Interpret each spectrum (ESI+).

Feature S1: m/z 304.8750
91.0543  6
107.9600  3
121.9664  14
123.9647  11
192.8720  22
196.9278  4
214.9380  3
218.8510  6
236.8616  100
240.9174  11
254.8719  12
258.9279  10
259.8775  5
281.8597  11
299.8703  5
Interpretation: Likely inorganic or metal-containing ion. Confidence 0.80.

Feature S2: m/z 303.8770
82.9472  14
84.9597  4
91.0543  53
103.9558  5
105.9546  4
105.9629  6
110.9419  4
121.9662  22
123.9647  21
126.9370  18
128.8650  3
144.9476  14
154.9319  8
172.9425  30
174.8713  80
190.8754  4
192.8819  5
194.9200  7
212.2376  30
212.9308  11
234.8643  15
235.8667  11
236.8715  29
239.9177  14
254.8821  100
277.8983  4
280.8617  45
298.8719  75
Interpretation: Likely inorganic or metal-containing ion. Confidence 0.80.

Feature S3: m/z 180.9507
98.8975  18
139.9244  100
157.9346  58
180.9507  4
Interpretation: Likely inorganic or metal-containing ion. Confidence 0.80.

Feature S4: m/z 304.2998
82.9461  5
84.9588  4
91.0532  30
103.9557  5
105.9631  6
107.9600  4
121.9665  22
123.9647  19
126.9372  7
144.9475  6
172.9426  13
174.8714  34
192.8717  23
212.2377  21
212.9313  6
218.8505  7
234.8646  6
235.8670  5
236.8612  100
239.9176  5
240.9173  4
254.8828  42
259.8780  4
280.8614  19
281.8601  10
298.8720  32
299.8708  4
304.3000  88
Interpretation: Tentative composition C21H38N+. Some main peaks are unassigned, so the spectrum may be mixed.

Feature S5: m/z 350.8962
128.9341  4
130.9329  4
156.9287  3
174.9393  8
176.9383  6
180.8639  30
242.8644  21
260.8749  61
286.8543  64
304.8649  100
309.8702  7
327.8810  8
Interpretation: Likely inorganic or metal-containing ion. Confidence 0.80.

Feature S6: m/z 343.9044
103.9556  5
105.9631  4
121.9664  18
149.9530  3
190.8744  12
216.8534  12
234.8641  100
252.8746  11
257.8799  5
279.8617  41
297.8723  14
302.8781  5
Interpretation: Likely inorganic or metal-containing ion. Confidence 0.80.

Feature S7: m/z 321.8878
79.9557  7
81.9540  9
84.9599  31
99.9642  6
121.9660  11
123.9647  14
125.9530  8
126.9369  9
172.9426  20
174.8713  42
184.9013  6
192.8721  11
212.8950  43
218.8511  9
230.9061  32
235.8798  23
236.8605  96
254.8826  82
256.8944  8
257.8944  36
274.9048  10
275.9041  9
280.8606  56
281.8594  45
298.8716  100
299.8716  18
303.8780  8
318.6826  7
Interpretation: Likely inorganic or metal-containing ion. Confidence 0.80.

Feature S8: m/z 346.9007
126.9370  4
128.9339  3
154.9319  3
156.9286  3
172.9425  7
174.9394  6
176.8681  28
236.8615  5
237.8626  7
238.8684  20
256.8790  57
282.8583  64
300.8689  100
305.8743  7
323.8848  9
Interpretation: Likely inorganic or metal-containing ion. Confidence 0.80.

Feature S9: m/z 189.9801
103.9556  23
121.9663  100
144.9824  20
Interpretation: Likely inorganic or metal-containing ion. Confidence 0.80.

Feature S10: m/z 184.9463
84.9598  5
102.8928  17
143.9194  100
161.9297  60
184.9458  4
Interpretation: Likely inorganic or metal-containing ion. Confidence 0.80.

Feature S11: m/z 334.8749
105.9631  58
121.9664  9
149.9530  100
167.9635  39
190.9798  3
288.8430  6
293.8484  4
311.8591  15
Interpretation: Likely inorganic or metal-containing ion. Confidence 0.80.

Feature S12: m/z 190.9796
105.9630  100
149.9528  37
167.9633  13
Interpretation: Likely inorganic or metal-containing ion. Confidence 0.80.

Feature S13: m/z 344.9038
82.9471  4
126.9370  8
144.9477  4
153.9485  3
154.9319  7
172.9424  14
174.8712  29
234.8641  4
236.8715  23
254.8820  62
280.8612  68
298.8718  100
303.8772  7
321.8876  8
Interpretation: Likely inorganic or metal-containing ion. Confidence 0.80.

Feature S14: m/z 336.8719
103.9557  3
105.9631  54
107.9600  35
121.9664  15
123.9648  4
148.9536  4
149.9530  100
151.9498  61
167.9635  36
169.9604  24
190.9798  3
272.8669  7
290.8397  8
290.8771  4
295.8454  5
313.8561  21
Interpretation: Likely inorganic or metal-containing ion. Confidence 0.80.

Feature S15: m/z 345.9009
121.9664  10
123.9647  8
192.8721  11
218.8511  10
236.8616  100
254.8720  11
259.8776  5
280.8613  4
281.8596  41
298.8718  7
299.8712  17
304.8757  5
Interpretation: Likely inorganic or metal-containing ion. Confidence 0.80.

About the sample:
Instrument: Q Exactive
Preparation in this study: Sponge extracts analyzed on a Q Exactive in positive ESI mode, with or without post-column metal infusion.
Method: positive mode, Fe/Cu/Zn infusion
Material: sponge extract
Project: 06102022 QE pos-mode
